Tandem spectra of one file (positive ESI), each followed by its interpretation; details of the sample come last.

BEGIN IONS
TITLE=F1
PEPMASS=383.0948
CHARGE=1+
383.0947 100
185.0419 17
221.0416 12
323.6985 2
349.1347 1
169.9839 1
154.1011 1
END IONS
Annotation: Tentative composition C15H20NaO10+. RT 52 s.
Peaks:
185.0419 = C6H10NaO5+
221.0416 = C9H10NaO5+
383.0947 = precursor
Ranked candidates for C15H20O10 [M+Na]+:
7% COc1cc(C(=O)OC2OC(CO)C(O)C(O)C2O)cc(O)c1OC
7% Glucosyringic acid, COc1cc(C(=O)O)cc(OC)c1OC1OC(CO)C(O)C(O)C1O
6% Benzoic acid + 1O, 2MeO, O-Hex, COc1cc(C(=O)OC2OC(CO)C(O)C(O)C2O)cc(OC)c1O
5% COc1cc(C(=O)O)c(OC)cc1OC1OC(CO)C(O)C(O)C1O (in silico)
75% something else

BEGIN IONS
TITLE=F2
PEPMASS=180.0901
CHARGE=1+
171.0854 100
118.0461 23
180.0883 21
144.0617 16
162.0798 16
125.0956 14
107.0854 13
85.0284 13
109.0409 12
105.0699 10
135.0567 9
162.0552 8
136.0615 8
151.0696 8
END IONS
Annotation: Precursor loses H2O to 162.0798. Low-mass fragments fit 107.0854 C8H11+, 105.0699 C8H9+. RT 52 s.

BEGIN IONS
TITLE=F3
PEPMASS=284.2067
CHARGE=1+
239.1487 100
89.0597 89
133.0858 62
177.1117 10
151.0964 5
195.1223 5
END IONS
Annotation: Tentatively 3,6,9,12,15-Pentaoxaheptadecan-1-ol, CCOCCOCCOCCOCCOCCO (C12H26O6, [M+NH4]+). RT 53 s.
Peaks:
89.0597 = C4H9O2+
133.0858 = C6H13O3+
151.0964 = C6H15O4+
195.1223 = C8H19O5+
239.1487 = C10H23O6+
Ranked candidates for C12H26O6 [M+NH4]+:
55% 3,6,9,12,15-Pentaoxaheptadecan-1-ol, CCOCCOCCOCCOCCOCCO
45% something else

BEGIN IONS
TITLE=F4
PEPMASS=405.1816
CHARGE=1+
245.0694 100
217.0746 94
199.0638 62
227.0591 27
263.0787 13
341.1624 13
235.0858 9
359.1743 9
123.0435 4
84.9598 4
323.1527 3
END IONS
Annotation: Formula candidates: C21H26FN2O5+ 0.52. The first would be C21H25FN2O5 as [M+H]+. RT 53 s.

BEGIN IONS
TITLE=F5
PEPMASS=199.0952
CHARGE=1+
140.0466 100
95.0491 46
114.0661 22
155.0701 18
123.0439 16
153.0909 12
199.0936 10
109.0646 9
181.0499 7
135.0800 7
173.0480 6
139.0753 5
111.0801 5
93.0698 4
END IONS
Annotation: Precursor loses CH2O2 to 153.0909. Low-mass fragments fit 155.0701 C8H11O3+, 139.0753 C8H11O2+, 135.0800 C9H11O+, 123.0439 C7H7O2+, 114.0661 C4H8N3O+, 109.0646 C7H9O+, 95.0491 C6H7O+. RT 54 s.

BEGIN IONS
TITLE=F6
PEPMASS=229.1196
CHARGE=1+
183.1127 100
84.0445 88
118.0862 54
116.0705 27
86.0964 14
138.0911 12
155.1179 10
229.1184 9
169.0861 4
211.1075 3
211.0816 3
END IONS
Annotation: Low-mass fragments fit 155.1179 C8H15N2O+, 138.0911 C8H12NO+, 118.0862 C5H12NO2+, 116.0705 C5H10NO2+, 86.0964 C5H12N+, 84.0445 C4H6NO+. RT 54 s.

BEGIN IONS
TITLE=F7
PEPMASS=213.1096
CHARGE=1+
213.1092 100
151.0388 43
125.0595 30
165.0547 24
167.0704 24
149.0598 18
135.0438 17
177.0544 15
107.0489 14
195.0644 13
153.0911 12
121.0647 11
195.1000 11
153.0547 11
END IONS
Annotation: Tentative composition C9H18NaO4+. A better scan would help confirm this. RT 55 s.

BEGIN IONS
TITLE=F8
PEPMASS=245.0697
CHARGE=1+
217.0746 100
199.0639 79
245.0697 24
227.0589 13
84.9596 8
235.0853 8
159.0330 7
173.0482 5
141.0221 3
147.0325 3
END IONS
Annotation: Reads as metal adduct ion. RT 55 s.

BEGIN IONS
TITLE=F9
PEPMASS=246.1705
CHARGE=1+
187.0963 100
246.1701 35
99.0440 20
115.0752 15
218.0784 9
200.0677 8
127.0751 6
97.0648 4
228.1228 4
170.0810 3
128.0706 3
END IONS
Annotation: C12H24NO4+; most likely C12H24NO4 as [M]+. No structure assigned. Likely class: Organonitrogen compounds. RT 57 s.
Peaks:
99.0440 = C5H7O2+
115.0752 = C6H11O2+
127.0751 = C7H11O2+
187.0963 = C9H15O4+
246.1701 = precursor

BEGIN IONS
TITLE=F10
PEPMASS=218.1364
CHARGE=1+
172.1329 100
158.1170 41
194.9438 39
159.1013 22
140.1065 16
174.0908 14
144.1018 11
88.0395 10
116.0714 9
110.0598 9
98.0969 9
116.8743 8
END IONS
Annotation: Low-mass fragments fit 172.1329 C9H18NO2+, 159.1013 C8H15O3+, 144.1018 C7H14NO2+, 140.1065 C8H14NO+. RT 59 s.

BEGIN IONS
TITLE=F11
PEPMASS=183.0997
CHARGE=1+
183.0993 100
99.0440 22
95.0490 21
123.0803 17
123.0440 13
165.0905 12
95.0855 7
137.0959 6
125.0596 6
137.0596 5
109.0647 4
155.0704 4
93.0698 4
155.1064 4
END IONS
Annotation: Low-mass fragments fit 155.1064 C9H15O2+, 155.0704 C8H11O3+, 137.0959 C9H13O+, 125.0596 C7H9O2+, 123.0803 C8H11O+, 123.0440 C7H7O2+, 109.0647 C7H9O+, 99.0440 C5H7O2+, 95.0855 C7H11+, 95.0490 C6H7O+, 93.0698 C7H9+. RT 60 s.

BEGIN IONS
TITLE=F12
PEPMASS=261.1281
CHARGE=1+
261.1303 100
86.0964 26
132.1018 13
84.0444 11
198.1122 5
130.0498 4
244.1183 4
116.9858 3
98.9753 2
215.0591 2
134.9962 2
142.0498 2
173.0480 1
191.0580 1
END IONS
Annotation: Low-mass fragments fit 142.0498 C6H8NO3+, 132.1018 C6H14NO2+, 130.0498 C5H8NO3+, 86.0964 C5H12N+, 84.0444 C4H6NO+. RT 62 s.

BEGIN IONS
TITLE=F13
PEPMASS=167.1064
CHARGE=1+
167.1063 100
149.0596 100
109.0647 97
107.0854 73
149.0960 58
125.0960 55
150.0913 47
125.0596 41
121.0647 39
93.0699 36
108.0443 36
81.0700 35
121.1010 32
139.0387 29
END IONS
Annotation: Composition C10H15O2+; not identified further. RT 63 s.
Peaks:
81.0700 = C6H9+
93.0699 = C7H9+
107.0854 = C8H11+
109.0647 = C7H9O+
121.0647 = C8H9O+
121.1010 = C9H13+
125.0596 = C7H9O2+
125.0960 = C8H13O+
149.0960 = C10H13O+
167.1063 = precursor

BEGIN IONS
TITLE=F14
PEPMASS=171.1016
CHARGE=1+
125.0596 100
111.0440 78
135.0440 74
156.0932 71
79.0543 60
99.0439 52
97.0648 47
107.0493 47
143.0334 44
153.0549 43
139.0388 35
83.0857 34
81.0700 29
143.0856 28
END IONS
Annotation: C9H15O3+; most likely C9H14O3 as [M+H]+. No structure assigned. RT 65 s.
Peaks:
79.0543 = C6H7+
81.0700 = C6H9+
83.0857 = C6H11+
97.0648 = C6H9O+
99.0439 = C5H7O2+
107.0493 = C7H7O+
111.0440 = C6H7O2+
125.0596 = C7H9O2+
Ranked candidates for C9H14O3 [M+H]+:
15% 4-hydroxybut-2-enyl 2-methylbut-2-enoate, CC=C(C)C(=O)OCC=CCO
7% 4-hydroxybut-2-enyl 3-methylbut-2-enoate, CC(C)=CC(=O)OCC=CCO
4% 2-(Diethoxymethyl)furan, CCOC(OCC)c1ccco1
74% something else

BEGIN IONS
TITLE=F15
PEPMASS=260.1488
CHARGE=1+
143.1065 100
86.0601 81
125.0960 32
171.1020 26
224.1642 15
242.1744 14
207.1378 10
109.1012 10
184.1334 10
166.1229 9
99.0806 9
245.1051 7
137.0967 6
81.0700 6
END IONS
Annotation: Tentative composition C12H22NO5+. RT 65 s.
Peaks:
81.0700 = C6H9+
86.0601 = C4H8NO+
99.0806 = C6H11O+
109.1012 = C8H13+
125.0960 = C8H13O+
137.0967 = C9H13O+
143.1065 = C8H15O2+
166.1229 = C10H16NO+
171.1020 = C9H15O3+
184.1334 = C10H18NO2+

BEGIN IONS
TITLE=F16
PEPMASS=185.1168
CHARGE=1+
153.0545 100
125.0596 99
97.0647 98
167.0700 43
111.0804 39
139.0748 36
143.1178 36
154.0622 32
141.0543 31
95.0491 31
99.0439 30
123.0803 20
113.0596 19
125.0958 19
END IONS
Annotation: C10H17O3+; most likely C10H16O3 as [M+H]+. No structure assigned. RT 66 s.
Peaks:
95.0491 = C6H7O+
97.0647 = C6H9O+
99.0439 = C5H7O2+
111.0804 = C7H11O+
113.0596 = C6H9O2+
123.0803 = C8H11O+
125.0596 = C7H9O2+
125.0958 = C8H13O+
139.0748 = C8H11O2+
141.0543 = C7H9O3+

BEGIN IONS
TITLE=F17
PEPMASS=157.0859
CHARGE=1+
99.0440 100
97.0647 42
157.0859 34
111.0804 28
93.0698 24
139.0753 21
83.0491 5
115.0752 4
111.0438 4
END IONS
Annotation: Composition C8H13O3+; not identified further. A better scan would help confirm this. RT 66 s.
Peaks:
83.0491 = C5H7O+
93.0698 = C7H9+
97.0647 = C6H9O+
99.0440 = C5H7O2+
111.0804 = C7H11O+
139.0753 = C8H11O2+
157.0859 = precursor

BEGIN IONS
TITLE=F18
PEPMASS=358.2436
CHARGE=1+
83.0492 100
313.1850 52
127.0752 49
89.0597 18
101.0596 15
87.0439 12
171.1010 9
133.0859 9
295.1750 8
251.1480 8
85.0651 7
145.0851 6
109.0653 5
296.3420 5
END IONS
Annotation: Tentative composition C15H36NO8+. RT 70 s.
Peaks:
83.0492 = C5H7O+
85.0651 = C5H9O+
87.0439 = C4H7O2+
89.0597 = C4H9O2+
101.0596 = C5H9O2+
109.0653 = C7H9O+
127.0752 = C7H11O2+
133.0859 = C6H13O3+
145.0851 = C7H13O3+
171.1010 = C9H15O3+
295.1750 = C13H27O7+
313.1850 = C13H29O8+

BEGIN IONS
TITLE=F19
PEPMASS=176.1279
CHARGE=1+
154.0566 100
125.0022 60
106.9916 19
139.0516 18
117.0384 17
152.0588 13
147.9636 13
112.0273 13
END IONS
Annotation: Tentative composition C8H18NO3+. RT 77 s.

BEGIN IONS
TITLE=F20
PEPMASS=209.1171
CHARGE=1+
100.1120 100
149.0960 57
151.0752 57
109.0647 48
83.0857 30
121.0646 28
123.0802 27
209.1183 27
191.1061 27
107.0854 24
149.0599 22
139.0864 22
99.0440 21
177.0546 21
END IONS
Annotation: Composition C12H17O3+; not identified further. RT 78 s.
Peaks:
83.0857 = C6H11+
99.0440 = C5H7O2+
107.0854 = C8H11+
109.0647 = C7H9O+
121.0646 = C8H9O+
123.0802 = C8H11O+
149.0599 = C9H9O2+
149.0960 = C10H13O+
151.0752 = C9H11O2+
191.1061 = C12H15O2+
209.1183 = precursor

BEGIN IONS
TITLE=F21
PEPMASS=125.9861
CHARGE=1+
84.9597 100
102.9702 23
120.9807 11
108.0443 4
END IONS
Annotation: Likely calcium adduct ion: CaC3H4NO2+. RT 79 s.

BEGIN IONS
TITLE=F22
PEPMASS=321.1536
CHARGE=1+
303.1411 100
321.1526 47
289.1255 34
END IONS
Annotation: Composition C14H25O8+; not identified further. A better scan would help confirm this. RT 83 s.

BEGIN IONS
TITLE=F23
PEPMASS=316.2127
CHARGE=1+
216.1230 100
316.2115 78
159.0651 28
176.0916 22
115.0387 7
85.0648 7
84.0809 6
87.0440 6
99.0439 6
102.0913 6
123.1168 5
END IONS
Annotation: Tentatively COC(=O)CCC(=O)OCCN1C(C)(C)CC(O)CC1(C)C (C16H29NO5, [M+H]+). RT 84 s.
Peaks:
84.0809 = C5H10N+
85.0648 = C5H9O+
87.0440 = C4H7O2+
99.0439 = C5H7O2+
102.0913 = C5H12NO+
115.0387 = C5H7O3+
123.1168 = C9H15+
159.0651 = C7H11O4+
176.0916 = C7H14NO4+
216.1230 = C10H18NO4+
316.2115 = precursor
Ranked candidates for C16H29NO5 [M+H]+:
66% COC(=O)CCC(=O)OCCN1C(C)(C)CC(O)CC1(C)C
6% C=C(CC(=O)OC)OOCCN1C(C)(C)CC(O)CC1(C)C
3% COC(=O)CCC(=O)OCCN1C(C)(C)CCC(O)C1(C)C
25% something else

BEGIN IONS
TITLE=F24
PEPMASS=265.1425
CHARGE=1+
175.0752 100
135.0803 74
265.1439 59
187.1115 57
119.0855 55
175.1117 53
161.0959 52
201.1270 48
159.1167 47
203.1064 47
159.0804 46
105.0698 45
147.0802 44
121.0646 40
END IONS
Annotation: Precursor loses CH2O2 + H2O to 201.1270, C6H10O4 to 119.0855. Formula candidates: C15H21O4+ 0.88. Under C15H21O4+: main product ions: 203.1064 C13H15O2+, 201.1270 C14H17O+, 187.1115 C13H15O+, 175.1117 C12H15O+, 175.0752 C11H11O2+, 161.0959 C11H13O+, 159.1167 C12H15+, 159.0804 C11H11O+, 147.0802 C10H11O+, 135.0803 C9H11O+, 121.0646 C8H9O+, 119.0855 C9H11+, 105.0698 C8H9+. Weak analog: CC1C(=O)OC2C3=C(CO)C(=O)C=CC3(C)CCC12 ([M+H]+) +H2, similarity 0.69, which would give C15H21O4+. RT 89 s.

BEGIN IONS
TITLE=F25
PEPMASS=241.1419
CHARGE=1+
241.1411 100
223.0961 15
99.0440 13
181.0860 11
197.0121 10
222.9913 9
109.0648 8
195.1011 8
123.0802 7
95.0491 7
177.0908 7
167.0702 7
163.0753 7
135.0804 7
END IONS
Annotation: Precursor loses C2H6O to 195.1011. Low-mass fragments fit 135.0804 C9H11O+, 123.0802 C8H11O+, 109.0648 C7H9O+, 99.0440 C5H7O2+, 95.0491 C6H7O+. RT 89 s.

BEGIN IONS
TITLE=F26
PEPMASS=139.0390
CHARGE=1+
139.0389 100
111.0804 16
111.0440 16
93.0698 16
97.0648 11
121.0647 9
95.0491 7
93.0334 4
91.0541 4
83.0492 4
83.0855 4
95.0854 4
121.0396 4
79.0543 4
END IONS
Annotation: Composition C7H7O3+; not identified further. RT 92 s.

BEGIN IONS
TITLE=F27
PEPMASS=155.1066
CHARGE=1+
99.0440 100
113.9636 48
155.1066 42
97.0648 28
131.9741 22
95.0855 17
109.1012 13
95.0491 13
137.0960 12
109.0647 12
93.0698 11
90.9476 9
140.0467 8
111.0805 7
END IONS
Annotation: C9H15O2+; most likely C9H14O2 as [M+H]+. No structure assigned. RT 93 s.
Peaks:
93.0698 = C7H9+
95.0491 = C6H7O+
95.0855 = C7H11+
97.0648 = C6H9O+
99.0440 = C5H7O2+
109.0647 = C7H9O+
109.1012 = C8H13+
111.0805 = C7H11O+
137.0960 = C9H13O+
155.1066 = precursor

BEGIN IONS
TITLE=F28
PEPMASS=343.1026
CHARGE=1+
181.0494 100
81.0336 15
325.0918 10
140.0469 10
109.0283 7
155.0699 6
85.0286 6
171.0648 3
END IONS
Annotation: [M+H-H2O]+ of C15H20O10; a weak lead is COc1cc(C(=O)OCC2OC(O)C(O)C(O)C2O)cc(OC)c1O or something close to it. Likely class: Tannins. RT 94 s.
Peaks:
81.0336 = C5H5O+
85.0286 = C4H5O2+
109.0283 = C6H5O2+
155.0699 = C8H11O3+
181.0494 = C9H9O4+
325.0918 = C15H17O8+
Ranked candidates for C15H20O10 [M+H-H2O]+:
59% COc1cc(C(=O)OCC2OC(O)C(O)C(O)C2O)cc(OC)c1O
5% Benzoic acid + 1O, 2MeO, O-Hex, COc1cc(C(=O)OC2OC(CO)C(O)C(O)C2O)cc(OC)c1O
36% something else

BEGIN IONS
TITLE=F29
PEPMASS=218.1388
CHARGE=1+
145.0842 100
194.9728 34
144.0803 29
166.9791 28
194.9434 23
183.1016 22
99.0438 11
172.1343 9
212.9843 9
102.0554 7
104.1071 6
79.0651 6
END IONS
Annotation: Tentative composition C10H20NO4+. Much of the strong signal is not assigned to this ion. RT 96 s.

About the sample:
Study organism: Homo sapiens
Mass spectrometer: Q Exactive
Preparation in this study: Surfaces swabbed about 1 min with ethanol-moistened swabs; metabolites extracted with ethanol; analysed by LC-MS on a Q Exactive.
Extract: ethanol
Material: surface swab
Setting: house
Title: Homechem LCMS data
